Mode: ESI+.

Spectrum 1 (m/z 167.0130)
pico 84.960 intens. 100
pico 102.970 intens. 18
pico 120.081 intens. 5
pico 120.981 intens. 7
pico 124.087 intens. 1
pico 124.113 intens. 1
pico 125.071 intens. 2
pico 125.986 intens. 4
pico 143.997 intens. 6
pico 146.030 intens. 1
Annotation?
Reads as inorganic or metal-containing ion. Confidence 0.80. RT 3.7 min.

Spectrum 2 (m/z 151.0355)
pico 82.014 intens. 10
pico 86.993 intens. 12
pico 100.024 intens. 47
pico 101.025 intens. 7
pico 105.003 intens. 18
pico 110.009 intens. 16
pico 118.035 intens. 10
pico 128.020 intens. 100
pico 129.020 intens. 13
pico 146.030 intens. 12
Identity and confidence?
Probably not a sample metabolite as such: magnesium adduct ion, MgC5H7N2O2+. Confidence 0.79. RT 3.8 min.

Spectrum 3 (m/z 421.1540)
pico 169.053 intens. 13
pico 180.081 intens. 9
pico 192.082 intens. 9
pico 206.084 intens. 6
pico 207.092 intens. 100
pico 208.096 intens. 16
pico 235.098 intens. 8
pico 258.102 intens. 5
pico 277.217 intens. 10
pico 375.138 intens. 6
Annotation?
Likely Losartan Carboxaldehyde, CCCCc1nc(Cl)c(C=O)n1Cc1ccc(-c2ccccc2-c2nn[nH]n2)cc1 or a close isomer (C22H21ClN6O, [M+H]+). Likely class: Azoles. Confidence 0.80. RT 3.8 min.
Ranked candidates for C22H21ClN6O [M+H]+: 0.43 Losartan Carboxaldehyde, CCCCc1nc(Cl)c(C=O)n1Cc1ccc(-c2ccccc2-c2nn[nH]n2)cc1; 0.57 not listed

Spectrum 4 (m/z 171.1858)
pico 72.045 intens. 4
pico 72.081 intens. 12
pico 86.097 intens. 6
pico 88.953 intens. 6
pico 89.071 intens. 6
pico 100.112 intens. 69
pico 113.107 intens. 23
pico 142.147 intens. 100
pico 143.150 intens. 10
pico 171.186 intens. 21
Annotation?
C10H23N2+; most likely C10H22N2 as [M+H]+. No structure assigned. Confidence 0.89. RT 3.9 min.
Ranked candidates for C10H22N2 [M+H]+: 0.17 N,N,N',N'-tetraethylethene-1,2-diamine, CCN(C=CN(CC)CC)CC; 0.83 not listed

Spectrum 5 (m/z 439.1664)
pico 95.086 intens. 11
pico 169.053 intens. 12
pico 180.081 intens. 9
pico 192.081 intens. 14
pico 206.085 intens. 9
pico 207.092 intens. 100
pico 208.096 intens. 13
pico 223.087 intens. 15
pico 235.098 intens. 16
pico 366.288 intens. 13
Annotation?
Main product ions: 235.098 C14H11N4+, 207.092 C14H11N2+. Best ion formula, uncertain: C22H24ClN6O2+. Confidence 0.56. RT 3.9 min.
Ranked candidates for C22H23ClN6O2 [M+H]+: 0.07 CC(O)CCc1nc(Cl)c(CO)n1Cc1ccc(-c2ccccc2-c2nn[nH]n2)cc1; 0.03 CCCCc1nc(Cl)c(C(O)O)n1Cc1ccc(-c2ccccc2-c2nn[nH]n2)cc1; 0.90 not listed

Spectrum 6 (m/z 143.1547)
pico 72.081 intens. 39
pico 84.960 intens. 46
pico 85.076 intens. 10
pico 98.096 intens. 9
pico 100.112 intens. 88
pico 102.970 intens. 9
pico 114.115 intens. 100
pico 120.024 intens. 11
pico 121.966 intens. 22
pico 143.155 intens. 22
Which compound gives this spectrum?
C8H19N2+; most likely C8H18N2 as [M+H]+. No structure assigned. Confidence 0.74. RT 3.9 min.

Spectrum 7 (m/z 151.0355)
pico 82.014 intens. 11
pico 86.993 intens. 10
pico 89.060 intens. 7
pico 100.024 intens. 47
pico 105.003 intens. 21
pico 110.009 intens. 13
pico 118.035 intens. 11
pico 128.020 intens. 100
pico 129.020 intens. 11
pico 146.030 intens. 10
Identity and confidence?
Probably not a sample metabolite as such: magnesium adduct ion, MgC5H7N2O2+. Confidence 0.79. RT 4.0 min.

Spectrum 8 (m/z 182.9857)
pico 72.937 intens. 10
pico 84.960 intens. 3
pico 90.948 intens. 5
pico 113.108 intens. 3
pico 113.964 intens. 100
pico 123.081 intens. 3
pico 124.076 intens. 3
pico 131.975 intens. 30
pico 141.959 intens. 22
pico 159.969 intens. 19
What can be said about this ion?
Reads as inorganic or metal-containing ion. Confidence 0.80. RT 4.0 min.

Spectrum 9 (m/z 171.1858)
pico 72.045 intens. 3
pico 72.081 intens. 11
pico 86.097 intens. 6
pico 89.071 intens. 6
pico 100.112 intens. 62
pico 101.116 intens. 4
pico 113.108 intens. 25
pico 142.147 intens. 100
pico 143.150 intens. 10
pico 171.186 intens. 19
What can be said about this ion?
C10H23N2+; most likely C10H22N2 as [M+H]+. No structure assigned. Confidence 0.88. RT 4.0 min.
Ranked candidates for C10H22N2 [M+H]+: 0.17 N,N,N',N'-tetraethylethene-1,2-diamine, CCN(C=CN(CC)CC)CC; 0.83 not listed

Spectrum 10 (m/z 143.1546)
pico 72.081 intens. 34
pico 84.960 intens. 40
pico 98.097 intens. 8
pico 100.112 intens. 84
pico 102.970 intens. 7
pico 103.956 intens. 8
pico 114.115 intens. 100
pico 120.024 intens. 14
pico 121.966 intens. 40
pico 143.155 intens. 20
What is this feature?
Fragments: 100.112 C6H14N+, 98.097 C6H12N+, 72.081 C4H10N+. C8H19N2+; most likely C8H18N2 as [M+H]+. No structure assigned. Confidence 0.74. RT 4.1 min.

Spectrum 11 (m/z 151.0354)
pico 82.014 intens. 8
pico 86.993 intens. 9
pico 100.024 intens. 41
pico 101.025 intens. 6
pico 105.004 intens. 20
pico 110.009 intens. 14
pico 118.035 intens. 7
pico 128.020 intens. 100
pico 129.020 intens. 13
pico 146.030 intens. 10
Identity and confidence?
Probably not a sample metabolite as such: magnesium adduct ion, MgC5H7N2O2+. Confidence 0.79. RT 4.2 min.

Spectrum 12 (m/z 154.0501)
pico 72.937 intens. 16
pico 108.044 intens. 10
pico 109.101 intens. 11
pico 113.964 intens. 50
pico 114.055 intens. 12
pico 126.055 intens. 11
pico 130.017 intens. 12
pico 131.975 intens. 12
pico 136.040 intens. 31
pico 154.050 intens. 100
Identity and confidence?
Neutral losses: H2O to 136.040, CO to 126.055, CH2O2 to 108.044. Main product ions: 136.040 C7H6NO2+, 126.055 C6H8NO2+, 108.044 C6H6NO+. C7H8NO3+; most likely C7H7NO3 as [M+H]+. No structure assigned. RT 4.2 min.

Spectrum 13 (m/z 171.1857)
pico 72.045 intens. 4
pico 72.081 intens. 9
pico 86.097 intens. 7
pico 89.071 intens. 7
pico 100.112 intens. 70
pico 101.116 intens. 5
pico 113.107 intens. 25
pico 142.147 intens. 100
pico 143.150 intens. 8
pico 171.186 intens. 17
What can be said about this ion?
C10H23N2+; most likely C10H22N2 as [M+H]+. No structure assigned. Confidence 0.89. RT 4.2 min.
Ranked candidates for C10H22N2 [M+H]+: 0.17 N,N,N',N'-tetraethylethene-1,2-diamine, CCN(C=CN(CC)CC)CC; 0.83 not listed

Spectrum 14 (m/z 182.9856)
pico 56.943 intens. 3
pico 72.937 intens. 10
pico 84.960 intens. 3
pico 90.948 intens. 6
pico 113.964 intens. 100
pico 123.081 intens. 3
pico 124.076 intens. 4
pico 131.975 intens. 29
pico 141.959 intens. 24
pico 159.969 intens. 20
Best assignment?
Reads as inorganic or metal-containing ion. Confidence 0.80. RT 4.2 min.

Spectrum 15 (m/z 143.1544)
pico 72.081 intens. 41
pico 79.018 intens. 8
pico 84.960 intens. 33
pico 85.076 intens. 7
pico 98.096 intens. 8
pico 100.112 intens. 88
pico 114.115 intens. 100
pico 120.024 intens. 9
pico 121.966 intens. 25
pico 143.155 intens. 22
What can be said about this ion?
Fragments: 100.112 C6H14N+, 98.096 C6H12N+, 85.076 C4H9N2+, 72.081 C4H10N+. C8H19N2+; most likely C8H18N2 as [M+H]+. No structure assigned. Confidence 0.73. RT 4.3 min.

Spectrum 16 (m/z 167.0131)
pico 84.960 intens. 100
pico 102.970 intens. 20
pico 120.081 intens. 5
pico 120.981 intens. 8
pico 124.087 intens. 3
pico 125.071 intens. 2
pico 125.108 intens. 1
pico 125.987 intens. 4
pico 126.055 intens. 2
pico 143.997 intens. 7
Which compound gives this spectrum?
Reads as inorganic or metal-containing ion. Confidence 0.80. RT 4.4 min.

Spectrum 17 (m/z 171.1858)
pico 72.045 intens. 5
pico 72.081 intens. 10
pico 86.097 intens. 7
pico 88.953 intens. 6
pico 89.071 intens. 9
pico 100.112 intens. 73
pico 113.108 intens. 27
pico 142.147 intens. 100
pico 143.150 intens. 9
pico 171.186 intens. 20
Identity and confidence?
C10H23N2+; most likely C10H22N2 as [M+H]+. No structure assigned. Confidence 0.88. RT 4.4 min.
Ranked candidates for C10H22N2 [M+H]+: 0.17 N,N,N',N'-tetraethylethene-1,2-diamine, CCN(C=CN(CC)CC)CC; 0.83 not listed

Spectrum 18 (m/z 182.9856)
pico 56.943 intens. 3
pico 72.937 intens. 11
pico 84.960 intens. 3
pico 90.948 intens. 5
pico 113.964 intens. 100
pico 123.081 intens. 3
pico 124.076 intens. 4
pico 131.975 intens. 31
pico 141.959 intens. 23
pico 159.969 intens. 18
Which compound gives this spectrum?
Reads as inorganic or metal-containing ion. Confidence 0.80. RT 4.4 min.

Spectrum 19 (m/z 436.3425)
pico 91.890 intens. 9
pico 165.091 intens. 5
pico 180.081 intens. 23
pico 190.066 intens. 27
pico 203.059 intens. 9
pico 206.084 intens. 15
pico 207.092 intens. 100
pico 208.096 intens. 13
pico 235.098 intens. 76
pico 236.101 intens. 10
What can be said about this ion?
Best ion formula, uncertain: C26H46NO4+. A better scan would help confirm this. RT 4.5 min.

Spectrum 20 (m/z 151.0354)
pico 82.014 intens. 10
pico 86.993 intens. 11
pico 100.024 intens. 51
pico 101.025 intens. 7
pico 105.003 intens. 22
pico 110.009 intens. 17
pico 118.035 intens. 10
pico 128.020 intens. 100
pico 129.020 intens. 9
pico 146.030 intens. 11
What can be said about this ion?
Probably not a sample metabolite as such: magnesium adduct ion, MgC5H7N2O2+. Confidence 0.79. RT 4.5 min.

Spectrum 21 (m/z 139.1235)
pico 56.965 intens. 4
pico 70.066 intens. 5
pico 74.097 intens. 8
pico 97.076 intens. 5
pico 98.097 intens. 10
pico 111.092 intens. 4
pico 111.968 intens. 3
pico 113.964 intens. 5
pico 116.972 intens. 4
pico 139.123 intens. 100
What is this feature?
Neutral losses: C2H4 to 111.092, C3H6 to 97.076. Best ion formula, uncertain: C8H15N2+. A better scan would help confirm this. RT 4.5 min.

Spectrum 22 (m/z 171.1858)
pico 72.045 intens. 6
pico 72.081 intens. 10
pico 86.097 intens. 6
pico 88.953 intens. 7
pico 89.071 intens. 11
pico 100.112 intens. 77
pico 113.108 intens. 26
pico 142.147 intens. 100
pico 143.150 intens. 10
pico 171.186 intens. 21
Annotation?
Main product ions: 113.108 C6H13N2+, 100.112 C6H14N+, 86.097 C5H12N+, 72.081 C4H10N+. C10H23N2+; most likely C10H22N2 as [M+H]+. No structure assigned. Confidence 0.88. RT 4.6 min.
Ranked candidates for C10H22N2 [M+H]+: 0.17 N,N,N',N'-tetraethylethene-1,2-diamine, CCN(C=CN(CC)CC)CC; 0.83 not listed

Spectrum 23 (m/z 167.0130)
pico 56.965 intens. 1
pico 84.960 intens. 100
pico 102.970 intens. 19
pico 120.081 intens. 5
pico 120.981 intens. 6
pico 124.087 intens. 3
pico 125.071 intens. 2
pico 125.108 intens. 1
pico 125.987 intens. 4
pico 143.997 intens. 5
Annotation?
Reads as inorganic or metal-containing ion. Confidence 0.80. RT 4.6 min.

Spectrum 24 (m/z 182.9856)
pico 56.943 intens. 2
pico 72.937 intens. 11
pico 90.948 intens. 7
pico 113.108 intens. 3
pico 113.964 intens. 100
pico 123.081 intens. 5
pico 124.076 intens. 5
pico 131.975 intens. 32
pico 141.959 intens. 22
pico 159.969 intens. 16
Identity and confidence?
Reads as inorganic or metal-containing ion. Confidence 0.80. RT 4.6 min.

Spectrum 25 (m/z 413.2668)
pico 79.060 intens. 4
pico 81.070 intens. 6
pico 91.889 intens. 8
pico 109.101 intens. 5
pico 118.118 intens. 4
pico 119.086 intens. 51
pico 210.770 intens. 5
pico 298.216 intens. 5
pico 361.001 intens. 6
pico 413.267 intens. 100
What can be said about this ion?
Best ion formula, uncertain: C24H38NaO4+. Confidence 0.71. RT 4.6 min.

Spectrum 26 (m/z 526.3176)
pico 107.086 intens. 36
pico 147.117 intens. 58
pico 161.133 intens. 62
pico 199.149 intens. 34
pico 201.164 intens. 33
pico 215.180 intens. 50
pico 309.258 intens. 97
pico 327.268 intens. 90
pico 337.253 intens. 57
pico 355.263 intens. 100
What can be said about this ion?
C31H44NO6+; most likely C31H45NO7 as [M+H-H2O]+. No structure assigned. A better scan would help confirm this. Confidence 0.73. RT 4.7 min.
Ranked candidates for C31H45NO7 [M+H-H2O]+: 0.14 CC(CCC(=O)Nc1ccc(O)c(C(=O)O)c1)C1CCC2C3C(O)CC4CC(O)CCC4(C)C3CC(O)C12C (in silico); 0.86 not listed

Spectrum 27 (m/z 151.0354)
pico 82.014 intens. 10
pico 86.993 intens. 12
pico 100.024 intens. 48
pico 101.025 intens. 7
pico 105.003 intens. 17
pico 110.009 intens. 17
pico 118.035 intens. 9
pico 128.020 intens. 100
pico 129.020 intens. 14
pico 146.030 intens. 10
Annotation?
Probably not a sample metabolite as such: magnesium adduct ion, MgC5H7N2O2+. Confidence 0.79. RT 4.7 min.

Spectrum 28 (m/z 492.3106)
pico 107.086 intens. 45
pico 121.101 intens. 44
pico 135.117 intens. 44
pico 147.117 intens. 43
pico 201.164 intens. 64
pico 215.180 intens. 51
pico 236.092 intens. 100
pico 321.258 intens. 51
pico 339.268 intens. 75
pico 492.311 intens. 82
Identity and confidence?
C31H42NO4+; most likely C31H45NO6 as [M+H-2H2O]+. No structure assigned. Confidence 0.86. RT 4.8 min.
Ranked candidates for C31H45NO6 [M+H-2H2O]+: 0.12 CC(CCC(=O)Nc1ccc(O)c(C(=O)O)c1)C1CCC2C3CCC4CC(O)CCC4(C)C3CC(O)C12C (in silico); 0.05 CC(CCC(=O)Nc1ccc(O)c(C(=O)O)c1)C1CCC2C3C(O)CC4CC(O)CCC4(C)C3CCC12C; 0.83 not listed

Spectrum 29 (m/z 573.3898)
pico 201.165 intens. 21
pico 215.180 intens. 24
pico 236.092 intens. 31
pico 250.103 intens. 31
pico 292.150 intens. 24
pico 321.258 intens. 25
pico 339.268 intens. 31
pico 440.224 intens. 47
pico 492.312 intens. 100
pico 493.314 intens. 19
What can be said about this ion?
C33H53N2O6+; most likely C33H49NO6 as [M+NH4]+. No structure assigned. Confidence 0.71. RT 4.8 min.

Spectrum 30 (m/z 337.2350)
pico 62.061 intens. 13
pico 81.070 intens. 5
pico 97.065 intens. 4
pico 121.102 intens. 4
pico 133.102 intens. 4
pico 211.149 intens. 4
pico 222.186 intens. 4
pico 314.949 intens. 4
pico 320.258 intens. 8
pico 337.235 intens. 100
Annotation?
Best ion formula, uncertain: C18H34NaO4+. A better scan would help confirm this. RT 4.8 min.

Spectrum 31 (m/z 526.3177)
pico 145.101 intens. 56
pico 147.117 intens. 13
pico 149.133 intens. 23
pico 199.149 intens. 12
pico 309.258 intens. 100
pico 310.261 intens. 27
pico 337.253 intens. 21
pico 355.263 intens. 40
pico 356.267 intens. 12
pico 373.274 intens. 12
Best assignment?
Best ion formula, uncertain: C31H44NO6+. A better scan would help confirm this. Confidence 0.76. RT 4.8 min.

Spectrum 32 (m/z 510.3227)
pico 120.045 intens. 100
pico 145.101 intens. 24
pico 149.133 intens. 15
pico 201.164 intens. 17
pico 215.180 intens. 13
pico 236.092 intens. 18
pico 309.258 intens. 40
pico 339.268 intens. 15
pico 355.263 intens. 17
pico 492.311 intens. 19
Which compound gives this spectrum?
Neutral losses: H2O to 492.311. Best ion formula, uncertain: C31H44NO5+. A better scan would help confirm this. Confidence 0.69. RT 4.9 min.

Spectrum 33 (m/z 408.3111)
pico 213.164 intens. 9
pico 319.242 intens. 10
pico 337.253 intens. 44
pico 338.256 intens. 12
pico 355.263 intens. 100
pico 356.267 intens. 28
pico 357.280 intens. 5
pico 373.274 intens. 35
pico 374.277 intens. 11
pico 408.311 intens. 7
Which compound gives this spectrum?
Neutral losses: H2O + NH3 to 373.274. Peaks explained: 373.274 C24H37O3+, 355.263 C24H35O2+, 337.253 C24H33O+. Tentatively 7alpha-hydroxy-3-oxo-5beta-cholan-24-oate, CC(CCC(=O)O)C1CCC2C3C(O)CC4CC(=O)CCC4(C)C3CCC12C or a related isomer (C24H38O4, [M+NH4]+). Confidence 0.69. RT 5.0 min.
Ranked candidates for C24H38O4 [M+NH4]+: 0.42 7alpha-hydroxy-3-oxo-5beta-cholan-24-oate, CC(CCC(=O)O)C1CCC2C3C(O)CC4CC(=O)CCC4(C)C3CCC12C; 0.24 12alpha-hydroxy-3-oxo-5beta-cholan-24-oate, CC(CCC(=O)O)C1CCC2C3CCC4CC(=O)CCC4(C)C3CC(O)C12C; 0.06 3beta-Hydroxy-11-oxo-5beta-cholan-24-oic Acid, CC(CCC(=O)O)C1CCC2C3CCC4CC(O)CCC4(C)C3C(=O)CC12C; 0.05 CC(CCC(=O)O)C1CCC2C3CC(=O)C4CC(O)CCC4(C)C3CCC12C; 0.23 not listed

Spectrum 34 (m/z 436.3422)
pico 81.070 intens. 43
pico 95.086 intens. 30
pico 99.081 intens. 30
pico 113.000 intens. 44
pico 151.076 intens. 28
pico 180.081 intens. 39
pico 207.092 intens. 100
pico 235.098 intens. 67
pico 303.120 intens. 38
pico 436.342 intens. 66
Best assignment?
Best ion formula, uncertain: C26H46NO4+. A better scan would help confirm this. RT 5.0 min.

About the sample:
Organism: Homo sapiens
Mass spectrometer: Q Exactive
Preparation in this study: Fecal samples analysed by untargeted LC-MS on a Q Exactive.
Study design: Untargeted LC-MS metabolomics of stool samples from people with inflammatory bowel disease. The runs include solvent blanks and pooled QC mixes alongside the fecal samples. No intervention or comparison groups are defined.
Material: feces
Clinical group: inflammatory bowel disease
Data set: IBD Stool Samples Metabolomics
Repository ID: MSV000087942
